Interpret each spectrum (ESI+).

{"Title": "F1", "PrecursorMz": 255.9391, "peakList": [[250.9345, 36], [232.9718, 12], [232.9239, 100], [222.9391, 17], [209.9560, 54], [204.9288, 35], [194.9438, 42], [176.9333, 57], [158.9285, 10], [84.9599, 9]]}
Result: Reads as inorganic or metal-containing ion. Estimated probability 0.80. Retention time: 0.6 min.

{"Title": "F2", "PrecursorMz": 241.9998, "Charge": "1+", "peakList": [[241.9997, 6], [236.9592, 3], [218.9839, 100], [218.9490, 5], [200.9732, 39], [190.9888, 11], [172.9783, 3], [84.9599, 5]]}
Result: Reads as inorganic or metal-containing ion. Estimated probability 0.80. Retention time: 0.6 min.

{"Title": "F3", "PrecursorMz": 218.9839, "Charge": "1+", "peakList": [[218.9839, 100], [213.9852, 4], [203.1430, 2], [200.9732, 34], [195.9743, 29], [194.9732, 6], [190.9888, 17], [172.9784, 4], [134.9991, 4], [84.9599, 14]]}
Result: Reads as inorganic or metal-containing ion. Estimated probability 0.80. Retention time: 0.6 min.

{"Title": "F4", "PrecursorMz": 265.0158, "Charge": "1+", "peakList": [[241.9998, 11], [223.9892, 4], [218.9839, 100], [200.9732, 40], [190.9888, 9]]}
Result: Reads as metal adduct ion. Estimated probability 0.66. Retention time: 0.6 min.

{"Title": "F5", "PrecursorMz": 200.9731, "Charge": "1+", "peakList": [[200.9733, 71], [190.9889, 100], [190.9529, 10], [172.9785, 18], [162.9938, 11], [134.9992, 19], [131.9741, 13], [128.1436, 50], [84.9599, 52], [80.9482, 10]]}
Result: Reads as calcium adduct ion (CaC8H3NO3+). Estimated probability 0.93. Retention time: 0.6 min.

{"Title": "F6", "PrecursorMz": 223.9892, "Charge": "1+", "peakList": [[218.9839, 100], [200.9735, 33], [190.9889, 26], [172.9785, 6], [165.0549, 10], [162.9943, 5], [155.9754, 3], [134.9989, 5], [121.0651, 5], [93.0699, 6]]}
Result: Reads as inorganic or metal-containing ion. Estimated probability 0.80. Retention time: 0.6 min.

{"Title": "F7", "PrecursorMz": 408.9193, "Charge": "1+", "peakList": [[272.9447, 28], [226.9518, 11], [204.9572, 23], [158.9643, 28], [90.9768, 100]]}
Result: Reads as inorganic or metal-containing ion. Estimated probability 0.80. Retention time: 0.6 min.

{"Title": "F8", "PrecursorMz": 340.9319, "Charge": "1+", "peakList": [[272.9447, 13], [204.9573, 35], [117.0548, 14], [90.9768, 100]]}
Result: Reads as inorganic or metal-containing ion. Estimated probability 0.80. Retention time: 0.6 min.

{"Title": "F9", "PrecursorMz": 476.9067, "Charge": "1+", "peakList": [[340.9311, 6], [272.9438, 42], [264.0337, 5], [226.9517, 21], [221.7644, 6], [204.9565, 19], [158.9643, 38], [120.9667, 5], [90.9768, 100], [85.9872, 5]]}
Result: Reads as inorganic or metal-containing ion. Estimated probability 0.80. Retention time: 0.6 min.

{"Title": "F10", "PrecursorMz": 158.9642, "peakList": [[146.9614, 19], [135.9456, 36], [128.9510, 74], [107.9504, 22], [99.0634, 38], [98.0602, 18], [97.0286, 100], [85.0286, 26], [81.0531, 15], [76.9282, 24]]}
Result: Reads as inorganic or metal-containing ion. This scan alone may not settle the call. Estimated probability 0.78. Retention time: 0.7 min.

{"Title": "F11", "PrecursorMz": 245.1134, "Charge": "1+", "peakList": [[245.1133, 100, "C10H17N2O5+ (precursor)"], [230.0899, 15, "C9H14N2O5+•"], [227.1028, 1, "C10H15N2O4+ (loss of H2O)"], [209.0921, 4, "C10H13N2O3+ (loss of 2 H2O)"], [199.1076, 2, "C9H15N2O3+ (loss of CH2O2)"], [197.0922, 1, "C9H13N2O3+ (loss of CH4O2)"], [186.0999, 21], [184.0844, 1], [151.0867, 1, "C8H11N2O+ (loss of C2H6O4)"], [137.0710, 2, "C7H9N2O+ (loss of C3H8O4)"]]}
Result: Likely Palythine, COC1=C(NCC(=O)O)CC(O)(CO)CC1=N (C10H16N2O5, [M+H]+). Estimated probability 0.79. Retention time: 0.7 min.
Structure candidates for C10H16N2O5 [M+H]+, most likely first: Palythine, COC1=C(NCC(=O)O)CC(O)(CO)CC1=N, p=79% | something else, p=21%

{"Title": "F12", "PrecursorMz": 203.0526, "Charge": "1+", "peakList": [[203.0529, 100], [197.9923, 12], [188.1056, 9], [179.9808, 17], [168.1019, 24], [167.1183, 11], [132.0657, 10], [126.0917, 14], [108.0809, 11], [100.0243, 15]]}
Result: Tentative composition C6H12NaO6+. This scan alone may not settle the call. Retention time: 0.7 min.

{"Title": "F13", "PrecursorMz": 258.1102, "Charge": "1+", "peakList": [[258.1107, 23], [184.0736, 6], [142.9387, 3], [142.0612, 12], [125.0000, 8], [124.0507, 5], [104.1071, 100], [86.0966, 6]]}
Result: Low-mass fragments fit 142.0612 C5H8N3O2+, 124.0507 C5H6N3O+, 104.1071 C5H14NO+, 86.0966 C5H12N+. Formula candidates: C8H21NO6P+ (64% of fragment height); C10H21KNO4+ (64% of fragment height). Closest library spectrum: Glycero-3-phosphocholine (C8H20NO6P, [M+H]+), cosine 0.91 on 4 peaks; too weak to name it. Retention time: 0.7 min.

{"Title": "F14", "PrecursorMz": 284.1709, "Charge": "1+", "peakList": [[231.0862, 62], [217.0711, 51], [213.0758, 65], [199.0603, 96], [139.0392, 74, "C7H7O3+ (loss of C4H19NO4)"], [127.0391, 100, "C6H7O3+ (loss of C5H19NO4)"], [125.0234, 48, "C6H5O3+ (loss of C5H21NO4)"], [113.0234, 59, "C5H5O3+ (loss of C6H21NO4)"], [111.0441, 74, "C6H7O2+ (loss of C5H19NO5)"], [97.0285, 84, "C5H5O2+ (loss of C6H21NO5)"]]}
Result: C11H26NO7+; most likely C11H22O7 as [M+NH4]+. No structure assigned. This scan alone may not settle the call. Estimated probability 0.82. Retention time: 0.9 min.
Structure candidates for C11H22O7 [M+NH4]+, most likely first: O=COCCOCCOCCOCCOCCO (in silico), p=17% | something else, p=83%

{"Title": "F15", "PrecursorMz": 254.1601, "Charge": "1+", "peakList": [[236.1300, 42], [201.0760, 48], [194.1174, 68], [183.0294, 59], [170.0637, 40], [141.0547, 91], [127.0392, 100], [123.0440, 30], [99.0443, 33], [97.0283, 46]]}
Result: Formula: undetermined. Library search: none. Retention time: 0.9 min.

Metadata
Source given for the study: Ocean Environmental Samples
Acquired on: Q Exactive
Study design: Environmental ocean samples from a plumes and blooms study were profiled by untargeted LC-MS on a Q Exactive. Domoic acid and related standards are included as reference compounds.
Method: Q Exactive LC-MS
Data set: 220420 PlumesBlooms EnvMetabOrbi
MassIVE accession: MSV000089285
